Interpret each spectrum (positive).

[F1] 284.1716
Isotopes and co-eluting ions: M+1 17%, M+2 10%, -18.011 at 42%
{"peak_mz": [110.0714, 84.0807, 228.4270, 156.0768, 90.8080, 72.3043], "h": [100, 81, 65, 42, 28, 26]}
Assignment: [M+H]+ of C12H21N5O3; probably lysylhistidine, NCCCCC(N)C(=O)NC(Cc1cnc[nH]1)C(=O)O or a near isomer. Likely class: Carboxylic acids and derivatives. Estimated probability 0.72. Retention time: 15.9 min. Collision energy 50.
Peaks: 84.0807: C5H10N+; 110.0714: C5H8N3+; 156.0768: C6H10N3O2+
Structure candidates for C12H21N5O3 [M+H]+, most likely first: lysylhistidine, NCCCCC(N)C(=O)NC(Cc1cnc[nH]1)C(=O)O: 0.72; other: 0.28

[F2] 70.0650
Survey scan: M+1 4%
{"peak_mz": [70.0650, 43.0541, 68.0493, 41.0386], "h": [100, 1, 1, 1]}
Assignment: Composition C4H8N+; not identified further. Possibly formed in the source. Estimated probability 0.99. Retention time: 15.9 min. Collision energy 50.
Peaks: 41.0386: C3H5+ (loss of CH3N); 43.0541: C3H7+ (loss of HCN); 70.0650: C4H8N+ (precursor)

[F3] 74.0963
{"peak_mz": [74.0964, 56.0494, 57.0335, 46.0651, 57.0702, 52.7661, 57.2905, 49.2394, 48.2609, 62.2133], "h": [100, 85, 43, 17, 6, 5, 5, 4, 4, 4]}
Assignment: Ion C4H12N+, likely [M+H]+ of C4H11N; structure open. The spectrum may be mixed. Retention time: 15.9 min. Collision energy 50.

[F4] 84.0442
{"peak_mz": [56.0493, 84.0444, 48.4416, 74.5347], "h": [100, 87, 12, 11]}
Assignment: Composition C4H6NO+; not identified further. This scan alone may not settle the call. Estimated probability 0.98. The spectrum may be mixed. Retention time: 15.9 min. Collision energy 50.
Peaks: 56.0493: C3H6N+ (loss of CO); 84.0444: C4H6NO+ (precursor)

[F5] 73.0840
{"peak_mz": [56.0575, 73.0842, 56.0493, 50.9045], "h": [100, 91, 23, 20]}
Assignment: Composition C4H10N+; not identified further. The selected precursor is its M+1 isotope peak. Retention time: 15.9 min. Collision energy 50.

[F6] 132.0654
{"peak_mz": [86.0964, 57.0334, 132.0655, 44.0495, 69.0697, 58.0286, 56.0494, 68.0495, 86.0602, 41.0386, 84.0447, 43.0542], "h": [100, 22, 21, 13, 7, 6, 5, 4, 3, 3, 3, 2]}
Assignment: Composition C5H10NO3+; not identified further. Some main peaks are unassigned, so the spectrum may be mixed. The spectrum may be mixed. Retention time: 15.9 min. Collision energy 50.

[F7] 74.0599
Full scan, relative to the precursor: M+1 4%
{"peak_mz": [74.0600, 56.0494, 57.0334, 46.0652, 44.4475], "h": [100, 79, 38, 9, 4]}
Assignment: Ion C3H8NO+, likely [M+H]+ of C3H7NO; structure open. Estimated probability 0.89. Retention time: 15.9 min. Collision energy 50.
Peaks: 46.0652: C2H8N+ (loss of CO); 56.0494: C3H6N+ (loss of H2O); 57.0334: C3H5O+ (loss of NH3); 74.0600: C3H8NO+ (precursor)
Structure candidates for C3H7NO [M+H]+, most likely first: Aminoacetone, CC(=O)CN: 0.39; Propanamide, CCC(N)=O: 0.09; 2-aminoprop-2-en-1-ol, C=C(N)CO: 0.03; other: 0.49

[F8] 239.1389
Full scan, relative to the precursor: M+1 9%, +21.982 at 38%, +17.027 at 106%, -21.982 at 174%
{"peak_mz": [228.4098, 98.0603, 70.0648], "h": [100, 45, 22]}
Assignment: Composition C12H19N2O3+; not identified further. Some main peaks are unassigned, so the spectrum may be mixed. Retention time: 15.9 min. Collision energy 50.

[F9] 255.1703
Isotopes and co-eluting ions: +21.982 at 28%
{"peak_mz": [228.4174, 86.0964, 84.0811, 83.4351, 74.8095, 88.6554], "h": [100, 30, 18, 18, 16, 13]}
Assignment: Composition C13H23N2O3+; not identified further. This scan alone may not settle the call. Some main peaks are unassigned, so the spectrum may be mixed. Retention time: 15.9 min. Collision energy 50.

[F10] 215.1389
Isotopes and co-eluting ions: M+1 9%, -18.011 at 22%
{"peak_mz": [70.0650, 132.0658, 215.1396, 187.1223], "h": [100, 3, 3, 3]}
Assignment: [M+H]+ of C10H18N2O3; probably H-Pro-Val-OH, CC(C)C(NC(=O)C1CCCN1)C(=O)O or a near isomer. Estimated probability 0.77. Retention time: 15.9 min. Collision energy 50.
Peaks: 70.0650: C4H8N+; 215.1396: C10H19N2O3+ (precursor)
Structure candidates for C10H18N2O3 [M+H]+, most likely first: H-Pro-Val-OH, CC(C)C(NC(=O)C1CCCN1)C(=O)O: 0.77; other: 0.23

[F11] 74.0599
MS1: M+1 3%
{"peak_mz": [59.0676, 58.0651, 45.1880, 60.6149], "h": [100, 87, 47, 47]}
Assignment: Composition C3H8NO+; not identified further. This scan alone may not settle the call. Some main peaks are unassigned, so the spectrum may be mixed. Retention time: 15.9 min. Collision energy 50.

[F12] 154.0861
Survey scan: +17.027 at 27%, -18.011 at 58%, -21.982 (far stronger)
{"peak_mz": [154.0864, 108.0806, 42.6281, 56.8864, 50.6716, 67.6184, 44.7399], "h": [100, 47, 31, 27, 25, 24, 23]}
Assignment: Composition C8H12NO2+; not identified further. This scan alone may not settle the call. Retention time: 15.9 min. Collision energy 50.

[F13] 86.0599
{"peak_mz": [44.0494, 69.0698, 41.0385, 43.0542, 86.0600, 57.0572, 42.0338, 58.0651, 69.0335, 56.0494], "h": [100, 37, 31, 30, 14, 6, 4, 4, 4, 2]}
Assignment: Ion C4H8NO+, likely [M+H]+ of C4H7NO; structure open. Estimated probability 0.90. The spectrum may be mixed. Retention time: 15.9 min. Collision energy 50.
Peaks: 41.0385: C3H5+ (loss of CH3NO); 42.0338: C2H4N+ (loss of C2H4O); 43.0542: C3H7+ (loss of HNCO); 44.0494: C2H6N+ (loss of C2H2O); 86.0600: C4H8NO+ (precursor)
Structure candidates for C4H7NO [M+H]+, most likely first: pyrrolidin-3-one, O=C1CCNC1: 0.10; 2-methylazetidin-3-one, CC1NCC1=O: 0.03; other: 0.87

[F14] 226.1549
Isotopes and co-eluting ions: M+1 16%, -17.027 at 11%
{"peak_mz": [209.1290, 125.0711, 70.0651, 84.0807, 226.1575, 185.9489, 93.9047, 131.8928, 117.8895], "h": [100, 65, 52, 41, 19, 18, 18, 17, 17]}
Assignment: Ion C11H20N3O2+, likely [M+H]+ of C11H19N3O2; structure open. Likely class: Carboxylic acids and derivatives. Estimated probability 0.79. Retention time: 16.0 min. Collision energy 50.
Peaks: 70.0651: C4H8N+; 84.0807: C5H10N+; 125.0711: C6H9N2O+; 209.1290: C11H17N2O2+ (loss of NH3); 226.1575: C11H20N3O2+ (precursor)
Structure candidates for C11H19N3O2 [M+H]+, most likely first: NCCCCC1NC(=O)C2CCCN2C1=O: 0.30; other: 0.70

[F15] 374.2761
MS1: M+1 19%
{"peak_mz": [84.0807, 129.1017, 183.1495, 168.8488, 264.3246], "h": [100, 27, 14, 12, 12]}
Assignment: [M+H]+ of C17H35N5O4; a weak lead is lysylvalyllysine, CC(C)C(NC(=O)C(N)CCCCN)C(=O)NC(CCCCN)C(=O)O or something close to it. Likely class: Polypeptides. This scan alone may not settle the call. Estimated probability 0.59. Retention time: 16.0 min. Collision energy 50.
Peaks: 84.0807: C5H10N+; 129.1017: C6H13N2O+; 183.1495: C10H19N2O+
Structure candidates for C17H35N5O4 [M+H]+, most likely first: lysylvalyllysine, CC(C)C(NC(=O)C(N)CCCCN)C(=O)NC(CCCCN)C(=O)O: 0.59; other: 0.41

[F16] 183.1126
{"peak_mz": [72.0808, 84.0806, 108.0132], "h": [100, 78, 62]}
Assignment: Ion C9H15N2O2+, likely [M+H]+ of C9H14N2O2; structure open. Estimated probability 0.84. The spectrum may be mixed. Retention time: 16.0 min. Collision energy 50.
Peaks: 72.0808: C4H10N+; 84.0806: C5H10N+ (loss of C4H5NO2)

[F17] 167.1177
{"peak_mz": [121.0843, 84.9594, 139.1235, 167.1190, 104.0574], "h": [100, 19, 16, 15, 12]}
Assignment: Tentative composition C9H15N2O+. Possibly formed in the source. Some main peaks are unassigned, so the spectrum may be mixed. The spectrum may be mixed. Retention time: 16.0 min. Collision energy 50.

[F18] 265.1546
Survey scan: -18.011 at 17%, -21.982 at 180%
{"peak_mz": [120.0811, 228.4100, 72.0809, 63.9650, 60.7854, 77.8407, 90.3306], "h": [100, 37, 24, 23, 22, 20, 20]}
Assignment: Ion C14H21N2O3+, likely [M+H]+ of C14H20N2O3; structure open. Likely class: Carboxylic acids and derivatives. This scan alone may not settle the call. Estimated probability 0.81. Retention time: 16.0 min. Collision energy 50.
Peaks: 72.0809: C4H10N+; 120.0811: C8H10N+
Structure candidates for C14H20N2O3 [M+H]+, most likely first: Valylphenylalanine, CC(C)C(N)C(=O)NC(Cc1ccccc1)C(=O)O: 0.30; Phenylalanylvaline, CC(C)C(NC(=O)C(N)Cc1ccccc1)C(=O)O: 0.04; other: 0.66

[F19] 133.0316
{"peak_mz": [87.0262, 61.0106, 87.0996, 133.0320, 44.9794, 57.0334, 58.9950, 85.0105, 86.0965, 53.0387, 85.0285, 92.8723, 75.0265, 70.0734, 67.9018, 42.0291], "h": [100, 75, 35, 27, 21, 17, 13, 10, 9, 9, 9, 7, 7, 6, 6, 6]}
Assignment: Ion C5H9O2S+, likely [M+H]+ of C5H8O2S; structure open. Estimated probability 0.72. The spectrum may be mixed. Retention time: 16.0 min. Collision energy 50.
Peaks: 44.9794: CHS+ (loss of C4H8O2); 53.0387: C4H5+ (loss of CH4O2S); 57.0334: C3H5O+ (loss of C2H4OS); 58.9950: C2H3S+ (loss of C3H6O2); 61.0106: C2H5S+ (loss of C3H4O2); 75.0265: C3H7S+ (loss of C2H2O2); 85.0105: C4H5S+ (loss of CH4O2); 85.0285: C4H5O2+ (loss of CH4S); 87.0262: C4H7S+ (loss of CH2O2); 133.0320: C5H9O2S+ (precursor)
Structure candidates for C5H8O2S [M+H]+, most likely first: 3-methylsulfanyloxolan-2-one, CSC1CCOC1=O: 0.19; other: 0.81

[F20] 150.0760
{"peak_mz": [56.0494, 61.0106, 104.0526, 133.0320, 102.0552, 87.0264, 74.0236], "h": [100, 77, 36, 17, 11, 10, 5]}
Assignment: Ion C5H12NO4+, likely [M+H]+ of C5H11NO4; structure open. Some main peaks are unassigned, so the spectrum may be mixed. The spectrum may be mixed. Retention time: 16.0 min. Collision energy 50.

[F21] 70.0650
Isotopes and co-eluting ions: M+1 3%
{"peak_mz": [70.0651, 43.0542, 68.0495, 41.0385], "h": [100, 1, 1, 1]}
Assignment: Composition C4H8N+; not identified further. Possibly formed in the source. Estimated probability 0.99. Retention time: 16.0 min. Collision energy 50.
Peaks: 41.0385: C3H5+ (loss of CH3N); 43.0542: C3H7+ (loss of HCN); 70.0651: C4H8N+ (precursor)

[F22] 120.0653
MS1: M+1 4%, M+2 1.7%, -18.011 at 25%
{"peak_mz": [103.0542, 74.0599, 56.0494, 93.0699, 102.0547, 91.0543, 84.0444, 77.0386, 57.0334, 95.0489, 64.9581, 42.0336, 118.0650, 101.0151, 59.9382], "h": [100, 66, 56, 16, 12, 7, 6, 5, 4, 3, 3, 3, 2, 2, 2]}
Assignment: Composition C4H10NO3+; not identified further. Likely class: Carboxylic acids and derivatives. Estimated probability 1.00. Retention time: 16.0 min. Collision energy 50.
Peaks: 56.0494: C3H6N+ (loss of CH2O2 + H2O); 74.0599: C3H8NO+ (loss of CH2O2); 84.0444: C4H6NO+ (loss of 2 H2O); 102.0547: C4H8NO2+ (loss of H2O)

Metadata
Mass spectrometer: Thermo Orbitrap Exploris 240
Sample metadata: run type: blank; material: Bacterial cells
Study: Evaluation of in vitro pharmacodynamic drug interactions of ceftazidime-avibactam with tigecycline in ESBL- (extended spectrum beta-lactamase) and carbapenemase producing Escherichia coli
